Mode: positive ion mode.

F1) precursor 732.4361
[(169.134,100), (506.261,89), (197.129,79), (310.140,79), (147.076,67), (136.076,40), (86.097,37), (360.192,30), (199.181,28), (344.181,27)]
By mass alone: 147.076 C5H11N2O3+, 86.097 C5H12N+. Possible markers: 86.097 (leucine or isoleucine immonium). Formula: undetermined. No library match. tR 291 s.

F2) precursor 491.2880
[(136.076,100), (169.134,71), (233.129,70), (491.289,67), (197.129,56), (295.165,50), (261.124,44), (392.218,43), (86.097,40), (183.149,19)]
Assigned ions: 169.134 C9H17N2O+, 136.076 C8H10NO+. Likely formula C25H38N4O6 ([M+H]+, ion C25H39N4O6+). Confidence 0.82. tR 293 s.

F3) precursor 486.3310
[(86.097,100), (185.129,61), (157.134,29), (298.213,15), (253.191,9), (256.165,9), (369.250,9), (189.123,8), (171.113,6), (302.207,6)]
Fragment formulas: 185.129 C9H17N2O2+, 86.097 C5H12N+. Likely formula C23H43N5O6 ([M+H]+, ion C23H44N5O6+). Confidence 0.81. tR 294 s.

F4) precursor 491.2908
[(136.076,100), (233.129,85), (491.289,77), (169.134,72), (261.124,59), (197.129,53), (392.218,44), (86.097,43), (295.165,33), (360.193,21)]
By mass alone: 86.097 C5H12N+. Possible markers: 86.097 (leucine or isoleucine immonium). Ranked ion formulas (unconfirmed): C23H44N2O7P+ 0.15. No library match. tR 295 s.

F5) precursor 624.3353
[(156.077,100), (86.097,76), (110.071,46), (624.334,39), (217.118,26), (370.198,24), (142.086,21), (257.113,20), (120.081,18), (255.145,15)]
By mass alone: 156.077 C6H10N3O2+, 142.086 C7H12NO2+, 120.081 C8H10N+, 110.071 C5H8N3+, 86.097 C5H12N+. Possible markers: 120.081 (phenylalanine immonium), 110.071 (histidine immonium), 86.097 (leucine or isoleucine immonium). Formula: undetermined. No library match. tR 297 s.

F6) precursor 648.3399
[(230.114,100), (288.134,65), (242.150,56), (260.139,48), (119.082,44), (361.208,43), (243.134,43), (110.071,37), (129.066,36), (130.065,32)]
Assigned ions: 288.134 C15H18N3O3+, 242.150 C11H20N3O3+, 230.114 C9H16N3O4+. Likely formula C30H45N7O9 ([M+H]+, ion C30H46N7O9+). Confidence 0.86. tR 298 s.
Candidates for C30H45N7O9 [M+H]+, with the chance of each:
CC(C)CC(NC(=O)C(CCC(N)=O)NC(=O)C(NC(=O)C(Cc1c[nH]c2ccccc12)NC(=O)C(N)C(C)O)C(C)O)C(=O)O (in silico) (10%)
something else (90%)

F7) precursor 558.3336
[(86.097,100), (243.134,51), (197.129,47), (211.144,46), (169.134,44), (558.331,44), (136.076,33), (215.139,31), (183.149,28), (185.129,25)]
Fragment formulas: 243.134 C11H19N2O4+, 197.129 C10H17N2O2+, 86.097 C5H12N+. Likely formula C26H47N5O6S ([M+H]+, ion C26H48N5O6S+). Confidence 0.82. tR 300 s.

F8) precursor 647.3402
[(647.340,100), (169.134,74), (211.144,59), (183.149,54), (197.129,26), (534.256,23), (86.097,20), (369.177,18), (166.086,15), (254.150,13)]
Main product ions: 211.144 C11H19N2O2+, 183.149 C10H19N2O+, 169.134 C9H17N2O+. Likely formula C31H46N6O9 ([M+H]+, ion C31H47N6O9+). Confidence 0.82. tR 302 s.

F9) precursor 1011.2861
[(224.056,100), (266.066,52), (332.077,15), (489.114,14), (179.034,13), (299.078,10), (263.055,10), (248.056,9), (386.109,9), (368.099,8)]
Fragment formulas: 332.077 C16H14NO7+, 266.066 C12H12NO6+, 224.056 C10H10NO5+. [M+NH4]+ of C42H47N3O25; best candidate, uncertain: diglucosyl-enterobactin, O=C(NC1COC(=O)C(NC(=O)c2cc(C3OC(CO)C(O)C(O)C3O)cc(O)c2O)COC(=O)C(NC(=O)c2cc(C3OC(CO)C(O)C(O)C3O)cc(O)c2O)COC1=O)c1cccc(O)c1O. Confidence 0.51. tR 304 s.
Candidates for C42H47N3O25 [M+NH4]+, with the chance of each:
diglucosyl-enterobactin, O=C(NC1COC(=O)C(NC(=O)c2cc(C3OC(CO)C(O)C(O)C3O)cc(O)c2O)COC(=O)C(NC(=O)c2cc(C3OC(CO)C(O)C(O)C3O)cc(O)c2O)COC1=O)c1cccc(O)c1O (51%)
something else (49%)

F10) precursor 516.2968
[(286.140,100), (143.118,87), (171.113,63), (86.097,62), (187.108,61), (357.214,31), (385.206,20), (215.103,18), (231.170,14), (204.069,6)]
By mass alone: 143.118 C7H15N2O+, 86.097 C5H12N+. Possible markers: 86.097 (leucine or isoleucine immonium). Formula: undetermined. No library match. tR 304 s.

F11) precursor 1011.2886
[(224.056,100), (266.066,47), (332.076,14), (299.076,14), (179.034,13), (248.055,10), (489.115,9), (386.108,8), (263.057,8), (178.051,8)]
Main product ions: 299.076 C13H15O8+, 266.066 C12H12NO6+, 224.056 C10H10NO5+, 179.034 C9H7O4+. [M+NH4]+ of C42H47N3O25; best candidate, uncertain: diglucosyl-enterobactin, O=C(NC1COC(=O)C(NC(=O)c2cc(C3OC(CO)C(O)C(O)C3O)cc(O)c2O)COC(=O)C(NC(=O)c2cc(C3OC(CO)C(O)C(O)C3O)cc(O)c2O)COC1=O)c1cccc(O)c1O. Confidence 0.51. tR 305 s.
Candidates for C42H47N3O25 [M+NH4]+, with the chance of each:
diglucosyl-enterobactin, O=C(NC1COC(=O)C(NC(=O)c2cc(C3OC(CO)C(O)C(O)C3O)cc(O)c2O)COC(=O)C(NC(=O)c2cc(C3OC(CO)C(O)C(O)C3O)cc(O)c2O)COC1=O)c1cccc(O)c1O (51%)
something else (49%)

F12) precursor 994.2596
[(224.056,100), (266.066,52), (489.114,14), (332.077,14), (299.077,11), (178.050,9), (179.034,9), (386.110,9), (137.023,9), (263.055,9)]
Fragments: 266.066 C12H12NO6+, 224.056 C10H10NO5+. [M+H]+ of C42H47N3O25; a weak lead is diglucosyl-enterobactin, O=C(NC1COC(=O)C(NC(=O)c2cc(C3OC(CO)C(O)C(O)C3O)cc(O)c2O)COC(=O)C(NC(=O)c2cc(C3OC(CO)C(O)C(O)C3O)cc(O)c2O)COC1=O)c1cccc(O)c1O or something close to it. Confidence 0.51. tR 307 s.
Candidates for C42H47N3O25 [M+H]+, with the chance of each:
diglucosyl-enterobactin, O=C(NC1COC(=O)C(NC(=O)c2cc(C3OC(CO)C(O)C(O)C3O)cc(O)c2O)COC(=O)C(NC(=O)c2cc(C3OC(CO)C(O)C(O)C3O)cc(O)c2O)COC1=O)c1cccc(O)c1O (21%)
something else (79%)

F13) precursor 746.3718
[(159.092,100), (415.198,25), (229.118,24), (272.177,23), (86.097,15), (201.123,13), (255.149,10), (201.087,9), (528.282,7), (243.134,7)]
By mass alone: 159.092 C10H11N2+, 86.097 C5H12N+. Possible markers: 159.092 (tryptophan immonium). Ranked ion formulas (unconfirmed): C34H56N3O15+ 0.11. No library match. tR 308 s.

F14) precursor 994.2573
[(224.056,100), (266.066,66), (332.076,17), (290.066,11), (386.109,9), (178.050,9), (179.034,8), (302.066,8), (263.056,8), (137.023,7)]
[M+H]+ of C42H47N3O25; a weak lead is diglucosyl-enterobactin, O=C(NC1COC(=O)C(NC(=O)c2cc(C3OC(CO)C(O)C(O)C3O)cc(O)c2O)COC(=O)C(NC(=O)c2cc(C3OC(CO)C(O)C(O)C3O)cc(O)c2O)COC1=O)c1cccc(O)c1O or something close to it. Confidence 0.51. tR 309 s.
Candidates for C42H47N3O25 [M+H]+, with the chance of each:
diglucosyl-enterobactin, O=C(NC1COC(=O)C(NC(=O)c2cc(C3OC(CO)C(O)C(O)C3O)cc(O)c2O)COC(=O)C(NC(=O)c2cc(C3OC(CO)C(O)C(O)C3O)cc(O)c2O)COC1=O)c1cccc(O)c1O (21%)
something else (79%)

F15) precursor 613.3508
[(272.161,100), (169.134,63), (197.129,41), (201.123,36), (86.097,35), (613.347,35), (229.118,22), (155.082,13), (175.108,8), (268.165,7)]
By mass alone: 155.082 C7H11N2O2+, 86.097 C5H12N+. Possible markers: 86.097 (leucine or isoleucine immonium). Formula: undetermined. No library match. tR 309 s.

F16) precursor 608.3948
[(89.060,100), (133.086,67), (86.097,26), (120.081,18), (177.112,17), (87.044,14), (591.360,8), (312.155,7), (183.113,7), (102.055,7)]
By mass alone: 133.086 C6H13O3+, 120.081 C8H10N+, 102.055 C4H8NO2+, 89.060 C4H9O2+, 87.044 C4H7O2+, 86.097 C5H12N+. Possible markers: 133.086 (polyethylene glycol unit), 120.081 (phenylalanine immonium), 89.060 (polyethylene glycol unit). Formula: undetermined. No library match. tR 310 s.

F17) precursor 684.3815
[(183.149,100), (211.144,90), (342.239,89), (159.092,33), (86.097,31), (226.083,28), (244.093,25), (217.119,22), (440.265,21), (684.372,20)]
By mass alone: 159.092 C10H11N2+, 86.097 C5H12N+. Possible markers: 159.092 (tryptophan immonium), 86.097 (leucine or isoleucine immonium). Ranked ion formulas (unconfirmed): C32H54N5O11+ 0.08. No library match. tR 310 s.

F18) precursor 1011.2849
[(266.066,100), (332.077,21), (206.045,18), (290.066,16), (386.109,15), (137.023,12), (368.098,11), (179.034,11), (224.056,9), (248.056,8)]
Likely formula C42H47N3O25 ([M+NH4]+, ion C42H51N4O25+). This scan alone may not settle the call. Confidence 0.83. tR 313 s.
Candidates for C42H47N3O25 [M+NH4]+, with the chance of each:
diglucosyl-enterobactin, O=C(NC1COC(=O)C(NC(=O)c2cc(C3OC(CO)C(O)C(O)C3O)cc(O)c2O)COC(=O)C(NC(=O)c2cc(C3OC(CO)C(O)C(O)C3O)cc(O)c2O)COC1=O)c1cccc(O)c1O (41%)
something else (59%)

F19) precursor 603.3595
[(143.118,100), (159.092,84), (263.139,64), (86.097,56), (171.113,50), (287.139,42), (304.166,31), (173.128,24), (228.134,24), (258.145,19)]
By mass alone: 159.092 C10H11N2+, 143.118 C7H15N2O+, 86.097 C5H12N+. Possible markers: 159.092 (tryptophan immonium), 86.097 (leucine or isoleucine immonium). Formula: undetermined. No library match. tR 316 s.

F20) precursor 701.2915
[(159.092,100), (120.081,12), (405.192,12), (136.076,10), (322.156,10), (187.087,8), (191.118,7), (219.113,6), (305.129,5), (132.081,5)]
Tentative composition C36H41N6O9+. This scan alone may not settle the call. Confidence 0.51. tR 318 s.
Candidates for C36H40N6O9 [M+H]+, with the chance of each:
CC(NC(=O)C(Cc1ccccc1)NC(=O)C(N)CC(=O)O)C(=O)NC(Cc1c[nH]c2ccccc12)C(=O)NC(Cc1ccc(O)cc1)C(=O)O (in silico) (10%)
something else (90%)

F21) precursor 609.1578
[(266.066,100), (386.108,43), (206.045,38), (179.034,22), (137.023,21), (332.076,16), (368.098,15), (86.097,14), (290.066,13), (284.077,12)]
Likely formula C26H28N2O15 ([M+H]+, ion C26H29N2O15+). This scan alone may not settle the call. Confidence 0.81. tR 322 s.
Candidates, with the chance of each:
O=C(NC1COC(=O)C(NC(=O)c2cc(C3OC(CO)C(O)C(O)C3O)cc(O)c2O)COC1=O)c1cccc(O)c1O as [M+H]+ (in silico) (7%)
O=C(NC(COC(=O)C(CO)NC(=O)c1cc(C2OC(CO)C(O)C(O)C2O)cc(O)c1O)C(=O)O)c1cccc(O)c1O as [M+H-H2O]+ (7%)
O=C(NC(COC(=O)C(CO)NC(=O)c1cccc(O)c1O)C(=O)O)c1cc(C2OC(CO)C(O)C(O)C2O)cc(O)c1O as [M+H-H2O]+ (3%)
something else (83%)

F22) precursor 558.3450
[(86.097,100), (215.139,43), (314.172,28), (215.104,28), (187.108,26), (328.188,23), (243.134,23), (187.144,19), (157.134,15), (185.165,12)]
By mass alone: 157.134 C8H17N2O+, 86.097 C5H12N+. Possible markers: 86.097 (leucine or isoleucine immonium). Formula: undetermined. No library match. tR 323 s.

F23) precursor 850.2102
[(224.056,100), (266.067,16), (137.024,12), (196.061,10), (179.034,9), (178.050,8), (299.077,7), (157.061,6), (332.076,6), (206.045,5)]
Main product ions: 266.067 C12H12NO6+, 224.056 C10H10NO5+, 196.061 C9H10NO4+, 137.024 C7H5O3+. [M+H]+ of C36H39N3O21; a weak lead is O=C(NC(COC(=O)C(COC(=O)C(CO)NC(=O)c1cccc(O)c1O)NC(=O)c1cccc(O)c1O)C(=O)O)c1cc(C2OC(CO)C(O)C(O)C2O)cc(O)c1O or something close to it. Likely class: Peptidomimetics. Confidence 0.52. tR 323 s.
Candidates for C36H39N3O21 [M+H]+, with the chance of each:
O=C(NC(COC(=O)C(COC(=O)C(CO)NC(=O)c1cccc(O)c1O)NC(=O)c1cccc(O)c1O)C(=O)O)c1cc(C2OC(CO)C(O)C(O)C2O)cc(O)c1O (18%)
something else (82%)

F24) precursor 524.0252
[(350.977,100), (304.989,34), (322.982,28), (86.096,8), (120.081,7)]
By mass alone: 120.081 C8H10N+, 86.096 C5H12N+. Formula: undetermined. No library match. tR 325 s.

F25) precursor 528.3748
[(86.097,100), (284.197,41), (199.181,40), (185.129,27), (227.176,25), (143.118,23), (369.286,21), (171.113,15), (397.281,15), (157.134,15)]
Fragment formulas: 284.197 C14H26N3O3+, 199.181 C11H23N2O+, 185.129 C9H17N2O2+, 86.097 C5H12N+. [M+H]+ of C26H49N5O6; a weak lead is CC(C)CC(N)C(=O)NC(C(=O)NC(C)C(=O)NC(CC(C)C)C(=O)NC(CC(C)C)C(=O)O)C(C)C or something close to it. Confidence 0.51. tR 325 s.

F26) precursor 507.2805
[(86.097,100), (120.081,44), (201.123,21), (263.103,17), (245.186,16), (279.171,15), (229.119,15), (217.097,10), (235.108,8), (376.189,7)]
Tentative composition C25H39N4O7+. This scan alone may not settle the call. Confidence 0.63. tR 328 s.

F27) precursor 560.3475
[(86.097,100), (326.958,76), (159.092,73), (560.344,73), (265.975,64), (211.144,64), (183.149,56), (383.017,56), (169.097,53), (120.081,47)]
Likely formula C29H45N5O6 ([M+H]+, ion C29H46N5O6+). Likely class: Polypeptides. Confidence 0.76. tR 328 s.

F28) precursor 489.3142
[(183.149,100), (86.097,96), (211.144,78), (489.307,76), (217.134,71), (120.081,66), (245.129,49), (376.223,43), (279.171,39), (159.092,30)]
By mass alone: 159.092 C10H11N2+, 120.081 C8H10N+, 86.097 C5H12N+. Possible markers: 159.092 (tryptophan immonium), 120.081 (phenylalanine immonium), 86.097 (leucine or isoleucine immonium). Ranked ion formulas (unconfirmed): C28H45N2O3S+ 0.12. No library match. tR 329 s.

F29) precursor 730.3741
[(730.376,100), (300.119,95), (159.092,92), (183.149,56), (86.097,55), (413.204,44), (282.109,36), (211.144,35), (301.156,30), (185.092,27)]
By mass alone: 159.092 C10H11N2+, 86.097 C5H12N+. Possible markers: 159.092 (tryptophan immonium), 86.097 (leucine or isoleucine immonium). Formula: undetermined. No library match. tR 330 s.

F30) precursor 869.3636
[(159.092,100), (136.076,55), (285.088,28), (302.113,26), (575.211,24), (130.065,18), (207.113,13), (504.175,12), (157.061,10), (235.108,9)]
Likely formula C40H52N8O14 ([M+H]+, ion C40H53N8O14+). Likely class: Polypeptides. Confidence 0.80. tR 330 s.

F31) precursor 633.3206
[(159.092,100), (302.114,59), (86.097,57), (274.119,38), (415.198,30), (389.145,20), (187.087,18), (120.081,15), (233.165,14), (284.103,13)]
Fragment formulas: 302.114 C15H16N3O4+, 274.119 C14H16N3O3+, 159.092 C10H11N2+, 86.097 C5H12N+. Likely formula C30H44N6O9 ([M+H]+, ion C30H45N6O9+). Likely class: Polypeptides. Confidence 0.90. tR 335 s.

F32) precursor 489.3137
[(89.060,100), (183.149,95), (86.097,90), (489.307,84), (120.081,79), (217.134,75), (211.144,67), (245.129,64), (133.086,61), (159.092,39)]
By mass alone: 159.092 C10H11N2+, 133.086 C6H13O3+, 120.081 C8H10N+, 89.060 C4H9O2+, 86.097 C5H12N+. Possible markers: 159.092 (tryptophan immonium), 133.086 (polyethylene glycol unit), 120.081 (phenylalanine immonium). Formula: undetermined. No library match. tR 335 s.

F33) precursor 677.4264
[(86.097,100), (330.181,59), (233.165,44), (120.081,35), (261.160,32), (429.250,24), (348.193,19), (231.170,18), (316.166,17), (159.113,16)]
Likely formula C34H56N6O8 ([M+H]+, ion C34H57N6O8+). This scan alone may not settle the call. Confidence 0.80. tR 337 s.

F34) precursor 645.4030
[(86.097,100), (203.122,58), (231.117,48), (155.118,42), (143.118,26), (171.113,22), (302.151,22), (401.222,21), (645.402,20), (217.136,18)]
Assigned ions: 203.122 C9H19N2OS+, 86.097 C5H12N+. Likely formula C30H56N6O7S ([M+H]+, ion C30H57N6O7S+). Likely class: Carboxylic acids and derivatives. Confidence 0.84. tR 337 s.

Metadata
Organism: Escherichia coli
Acquired on: Q Exactive
Preparation in this study: Culture extracts and standards analysed by LC-MS on a Q Exactive, native mode or chelomics mode with post-column metal (Fe, Cu, Zn) addition.
Treatment: domoic acid
Material: culture extract
Strain: Nissle
Method: chelomics
Project: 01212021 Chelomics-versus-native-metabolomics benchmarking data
